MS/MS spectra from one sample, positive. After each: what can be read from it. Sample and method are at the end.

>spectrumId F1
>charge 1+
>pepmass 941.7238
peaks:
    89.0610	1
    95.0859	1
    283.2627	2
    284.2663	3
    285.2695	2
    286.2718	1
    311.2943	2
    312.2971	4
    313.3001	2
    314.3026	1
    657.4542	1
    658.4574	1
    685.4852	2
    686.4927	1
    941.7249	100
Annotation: Ion formula probably C52H102NaO12+. RT 6.3 min.

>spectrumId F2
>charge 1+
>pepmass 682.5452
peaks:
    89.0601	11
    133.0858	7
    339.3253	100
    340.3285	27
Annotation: Likely formula C36H72O10 ([M+NH4]+, ion C36H76NO10+). RT 6.3 min.
Structure candidates for C36H72O10 [M+NH4]+, most likely first: 0.18 CCCCCCCCCCCCCCCCCCCC(=O)OCCOCCOCCOCCOCCOCCOCCOCCO (in silico) | 0.05 CCCCCCCCC=CCCCCCCCCOCCOCCOCCOCCOCCOCCOCCOCCOCCO | 0.77 something else
Peak formulas, by exact mass: 339.3253 C22H43O2+

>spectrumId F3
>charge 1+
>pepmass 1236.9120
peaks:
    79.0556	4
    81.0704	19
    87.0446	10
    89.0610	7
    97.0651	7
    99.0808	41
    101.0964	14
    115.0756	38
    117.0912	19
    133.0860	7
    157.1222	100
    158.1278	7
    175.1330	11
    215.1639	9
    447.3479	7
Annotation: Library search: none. Formula: undetermined. Small ions: 117.0912 C6H13O2+, 115.0756 C6H11O2+, 101.0964 C6H13O+, 99.0808 C6H11O+, 97.0651 C6H9O+, 87.0446 C4H7O2+, 81.0704 C6H9+. RT 6.2 min.

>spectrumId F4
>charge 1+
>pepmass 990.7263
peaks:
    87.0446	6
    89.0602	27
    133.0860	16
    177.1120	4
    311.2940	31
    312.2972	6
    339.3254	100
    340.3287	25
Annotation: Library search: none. Formula: undetermined. Small ions: 89.0602 C4H9O2+, 87.0446 C4H7O2+. Commonly read as 89.0602 (polyethylene glycol unit), though other structures fit. RT 6.2 min.

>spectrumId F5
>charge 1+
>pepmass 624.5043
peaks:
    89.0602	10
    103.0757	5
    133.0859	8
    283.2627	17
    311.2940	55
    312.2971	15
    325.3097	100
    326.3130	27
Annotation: Likely formula C33H66O9 ([M+NH4]+, ion C33H70NO9+). RT 6.1 min.
Structure candidates for C33H66O9 [M+NH4]+, most likely first: 0.30 CCCCCCCCCCCCCCCCCC(=O)OCCOCCOCCOCCOCCOCCOCCOC | 0.05 CCCCCCCCCCCCCCCCCCC(=O)OCCOCCOCCOCCOCCOCCOCCO (in silico) | 0.65 something else
Peak formulas, by exact mass: 103.0757 C5H11O2+ | 283.2627 C18H35O2+ | 311.2940 C20H39O2+ | 325.3097 C21H41O2+

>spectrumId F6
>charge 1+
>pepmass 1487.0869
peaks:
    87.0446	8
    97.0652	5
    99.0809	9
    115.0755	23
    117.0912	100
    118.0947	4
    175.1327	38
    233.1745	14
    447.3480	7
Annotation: Likely formula C75H152O26 ([M+NH4]+, ion C75H156NO26+). RT 6.3 min.
Structure candidates for C75H152O26 [M+NH4]+, most likely first: 0.49 CC(O)COC(C)COC(C)COC(C)COC(C)COC(C)COC(C)COC(C)COC(C)COC(C)COC(C)COC(C)COC(C)COC(C)COC(C)COC(C)COC(C)COC(C)COC(C)COC(C)COC(C)COC(C)COC(C)COC(C)COC(C)CO | 0.51 something else
Peak formulas, by exact mass: 87.0446 C4H7O2+ | 97.0652 C6H9O+ | 99.0809 C6H11O+ | 115.0755 C6H11O2+ | 117.0912 C6H13O2+ | 175.1327 C9H19O3+ | 233.1745 C12H25O4+ | 447.3480 C28H47O4+

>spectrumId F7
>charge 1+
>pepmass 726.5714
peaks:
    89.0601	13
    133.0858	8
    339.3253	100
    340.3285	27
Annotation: Likely formula C38H76O11 ([M+NH4]+, ion C38H80NO11+). RT 6.3 min.
Structure candidates for C38H76O11 [M+NH4]+, most likely first: 0.23 CCCCCCCCC=CCCCCCCCCOCCOCCOCCOCCOCCOCCOCCOCCOCCOCCO | 0.11 CCCCCCCCCCCCCCCCCCCC(=O)OCCOCCOCCOCCOCCOCCOCCOCCOCCO (in silico) | 0.66 something else
Peak formulas, by exact mass: 339.3253 C22H43O2+

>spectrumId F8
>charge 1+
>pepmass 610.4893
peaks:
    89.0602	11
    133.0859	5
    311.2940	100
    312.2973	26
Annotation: [M+NH4]+ of C32H64O9; a weak lead is CCCCCCCCCCCCCCCCCC(=O)OCCOCCOCCOCCOCCOCCOCCO or something close to it. Class: Fatty Acyls. RT 6.2 min.
Structure candidates for C32H64O9 [M+NH4]+, most likely first: 0.57 CCCCCCCCCCCCCCCCCC(=O)OCCOCCOCCOCCOCCOCCOCCO | 0.43 something else
Peak formulas, by exact mass: 311.2940 C20H39O2+

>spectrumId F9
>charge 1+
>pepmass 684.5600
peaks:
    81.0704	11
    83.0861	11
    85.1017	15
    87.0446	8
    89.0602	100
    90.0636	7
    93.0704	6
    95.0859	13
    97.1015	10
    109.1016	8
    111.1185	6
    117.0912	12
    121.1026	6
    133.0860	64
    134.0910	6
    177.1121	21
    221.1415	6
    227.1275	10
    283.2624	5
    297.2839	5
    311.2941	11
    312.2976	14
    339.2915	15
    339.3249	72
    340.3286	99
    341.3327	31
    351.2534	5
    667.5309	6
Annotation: [M+NH4]+ of C36H74O10; a weak lead is CCCCCCCCCCCCCCCCCCOCCOCCOCCOCCOCCOCCOCCOCCOCCO or something close to it. RT 6.2 min.
Structure candidates for C36H74O10 [M+NH4]+, most likely first: 0.26 CCCCCCCCCCCCCCCCCCOCCOCCOCCOCCOCCOCCOCCOCCOCCO | 0.74 something else
Peak formulas, by exact mass: 81.0704 C6H9+ | 83.0861 C6H11+ | 85.1017 C6H13+ | 87.0446 C4H7O2+ | 93.0704 C7H9+ | 95.0859 C7H11+ | 97.1015 C7H13+ | 109.1016 C8H13+ | 117.0912 C6H13O2+ | 227.1275 C12H19O4+ | 283.2624 C18H35O2+ | 311.2941 C20H39O2+ | 339.2915 C21H39O3+ | 339.3249 C22H43O2+ | 351.2534 C21H35O4+

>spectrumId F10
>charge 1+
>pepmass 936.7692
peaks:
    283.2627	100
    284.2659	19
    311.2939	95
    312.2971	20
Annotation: [M+NH4]+ of C52H102O12; probably CCCCCCCCCCCCCCCCCC(=O)OCCOCCOCCOCCOCCOCCOCCOCCOCCOC(=O)CCCCCCCCCCCCCCC or a near isomer. RT 6.3 min.
Structure candidates for C52H102O12 [M+NH4]+, most likely first: 0.75 CCCCCCCCCCCCCCCCCC(=O)OCCOCCOCCOCCOCCOCCOCCOCCOCCOC(=O)CCCCCCCCCCCCCCC | 0.25 something else
Peak formulas, by exact mass: 283.2627 C18H35O2+ | 311.2939 C20H39O2+

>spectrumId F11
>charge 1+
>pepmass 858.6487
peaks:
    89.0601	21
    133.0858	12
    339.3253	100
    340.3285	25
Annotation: Likely formula C44H88O14 ([M+NH4]+, ion C44H92NO14+). RT 6.2 min.
Structure candidates for C44H88O14 [M+NH4]+, most likely first: 0.18 CCCCCCCCCCCCCCCCCCCC(=O)OCCOCCOCCOCCOCCOCCOCCOCCOCCOCCOCCOCCO (in silico) | 0.03 CCCCCCCCC=CCCCCCCCCOCCOCCOCCOCCOCCOCCOCCOCCOCCOCCOCCOCCOCCO (in silico) | 0.79 something else
Peak formulas, by exact mass: 89.0601 C4H9O2+ | 339.3253 C22H43O2+

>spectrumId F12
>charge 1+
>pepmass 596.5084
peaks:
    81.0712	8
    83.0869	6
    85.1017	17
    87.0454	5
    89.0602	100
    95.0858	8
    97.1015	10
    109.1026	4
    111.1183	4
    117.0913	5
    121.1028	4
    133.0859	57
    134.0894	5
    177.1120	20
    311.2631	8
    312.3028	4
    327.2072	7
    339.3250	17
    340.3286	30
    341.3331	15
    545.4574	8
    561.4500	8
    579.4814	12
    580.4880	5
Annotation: [M+NH4]+ of C32H66O8; a weak lead is CCCCCCCCCCCCCCCCCCOCCOCCOCCOCCOCCOCCOCCO or something close to it. RT 6.2 min.
Structure candidates for C32H66O8 [M+NH4]+, most likely first: 0.32 CCCCCCCCCCCCCCCCCCOCCOCCOCCOCCOCCOCCOCCO | 0.68 something else
Peak formulas, by exact mass: 85.1017 C6H13+ | 95.0858 C7H11+ | 97.1015 C7H13+ | 117.0913 C6H13O2+ | 579.4814 C32H67O8+ (loss of NH3)

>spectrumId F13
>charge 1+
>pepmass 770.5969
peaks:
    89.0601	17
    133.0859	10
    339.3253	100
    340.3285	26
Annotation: Likely formula C40H80O12 ([M+NH4]+, ion C40H84NO12+). RT 6.3 min.
Structure candidates for C40H80O12 [M+NH4]+, most likely first: 0.14 CCCCCCCCCCCCCCCCCCCC(=O)OCCOCCOCCOCCOCCOCCOCCOCCOCCOCCO (in silico) | 0.03 CCCCCCCCC=CCCCCCCCCOCCOCCOCCOCCOCCOCCOCCOCCOCCOCCOCCO (in silico) | 0.83 something else
Peak formulas, by exact mass: 89.0601 C4H9O2+ | 339.3253 C22H43O2+

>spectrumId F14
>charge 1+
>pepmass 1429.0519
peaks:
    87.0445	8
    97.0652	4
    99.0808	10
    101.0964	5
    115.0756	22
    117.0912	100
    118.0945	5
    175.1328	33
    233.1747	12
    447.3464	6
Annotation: [M+NH4]+ of C72H146O25; best candidate, uncertain: CC(O)COC(C)COC(C)COC(C)COC(C)COC(C)COC(C)COC(C)COC(C)COC(C)COC(C)COC(C)COC(C)COC(C)COC(C)COC(C)COC(C)COC(C)COC(C)COC(C)COC(C)COC(C)COC(C)COC(C)CO. RT 6.1 min.
Structure candidates for C72H146O25 [M+NH4]+, most likely first: 0.64 CC(O)COC(C)COC(C)COC(C)COC(C)COC(C)COC(C)COC(C)COC(C)COC(C)COC(C)COC(C)COC(C)COC(C)COC(C)COC(C)COC(C)COC(C)COC(C)COC(C)COC(C)COC(C)COC(C)COC(C)CO | 0.36 something else
Peak formulas, by exact mass: 87.0445 C4H7O2+ | 97.0652 C6H9O+ | 99.0808 C6H11O+ | 101.0964 C6H13O+ | 115.0756 C6H11O2+ | 117.0912 C6H13O2+ | 175.1328 C9H19O3+ | 233.1747 C12H25O4+ | 447.3464 C28H47O4+

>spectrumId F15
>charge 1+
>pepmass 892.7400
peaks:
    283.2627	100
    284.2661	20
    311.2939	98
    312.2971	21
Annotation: [M+NH4]+ of C50H98O11; probably CCCCCCCCCCCCCCCCCC(=O)OCCOCCOCCOCCOCCOCCOCCOCCOC(=O)CCCCCCCCCCCCCCC or a near isomer. RT 6.3 min.
Structure candidates for C50H98O11 [M+NH4]+, most likely first: 0.75 CCCCCCCCCCCCCCCCCC(=O)OCCOCCOCCOCCOCCOCCOCCOCCOC(=O)CCCCCCCCCCCCCCC | 0.25 something else
Peak formulas, by exact mass: 283.2627 C18H35O2+ | 311.2939 C20H39O2+

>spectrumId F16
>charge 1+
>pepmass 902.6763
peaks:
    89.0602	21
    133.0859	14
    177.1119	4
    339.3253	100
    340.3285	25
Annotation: [M+NH4]+ of C46H92O15; a weak lead is CCCCCCCCCCCCCCCCCCCC(=O)OCCOCCOCCOCCOCCOCCOCCOCCOCCOCCOCCOCCOCCO or something close to it. RT 6.2 min.
Structure candidates for C46H92O15 [M+NH4]+, most likely first: 0.68 CCCCCCCCCCCCCCCCCCCC(=O)OCCOCCOCCOCCOCCOCCOCCOCCOCCOCCOCCOCCOCCO | 0.32 something else
Peak formulas, by exact mass: 89.0602 C4H9O2+ | 177.1119 C8H17O4+ | 339.3253 C22H43O2+

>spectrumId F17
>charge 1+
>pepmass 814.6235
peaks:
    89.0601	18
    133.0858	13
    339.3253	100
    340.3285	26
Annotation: Likely formula C42H84O13 ([M+NH4]+, ion C42H88NO13+). RT 6.2 min.
Structure candidates for C42H84O13 [M+NH4]+, most likely first: 0.19 CCCCCCCCCCCCCCCCCCCC(=O)OCCOCCOCCOCCOCCOCCOCCOCCOCCOCCOCCO (in silico) | 0.81 something else
Peak formulas, by exact mass: 89.0601 C4H9O2+ | 339.3253 C22H43O2+

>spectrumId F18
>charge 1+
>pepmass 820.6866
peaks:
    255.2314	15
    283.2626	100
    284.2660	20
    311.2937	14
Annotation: [M+NH4]+ of C46H90O10; a weak lead is CCCCCCCCCCCCCCCC(=O)OCCOCCOCCOCCOCCOCCOCCOC(=O)CCCCCCCCCCCCCCC or something close to it. RT 6.2 min.
Structure candidates for C46H90O10 [M+NH4]+, most likely first: 0.54 CCCCCCCCCCCCCCCC(=O)OCCOCCOCCOCCOCCOCCOCCOC(=O)CCCCCCCCCCCCCCC | 0.46 something else
Peak formulas, by exact mass: 255.2314 C16H31O2+ | 283.2626 C18H35O2+ | 311.2937 C20H39O2+

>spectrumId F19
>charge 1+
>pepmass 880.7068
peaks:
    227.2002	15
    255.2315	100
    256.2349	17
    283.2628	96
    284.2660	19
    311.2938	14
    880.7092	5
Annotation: [M+NH4]+ of C48H94O12; a weak lead is CCCCCCCCCCCCCCCCCC(=O)OCCOCCOCCOCCOCCOCCOCCOCCOCCOC(=O)CCCCCCCCCCC or something close to it. RT 6.3 min.
Structure candidates for C48H94O12 [M+NH4]+, most likely first: 0.52 CCCCCCCCCCCCCCCCCC(=O)OCCOCCOCCOCCOCCOCCOCCOCCOCCOC(=O)CCCCCCCCCCC | 0.48 something else
Peak formulas, by exact mass: 227.2002 C14H27O2+ | 255.2315 C16H31O2+ | 283.2628 C18H35O2+ | 311.2938 C20H39O2+ | 880.7092 C48H98NO12+ (precursor)

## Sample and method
Organism: Homo sapiens
Acquired on: Q Exactive
Preparation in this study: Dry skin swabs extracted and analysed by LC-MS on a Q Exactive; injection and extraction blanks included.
Sample metadata: time: 12 days since placement; material: skin swab, left hip (dry swab); clinical group: post rupture
Title: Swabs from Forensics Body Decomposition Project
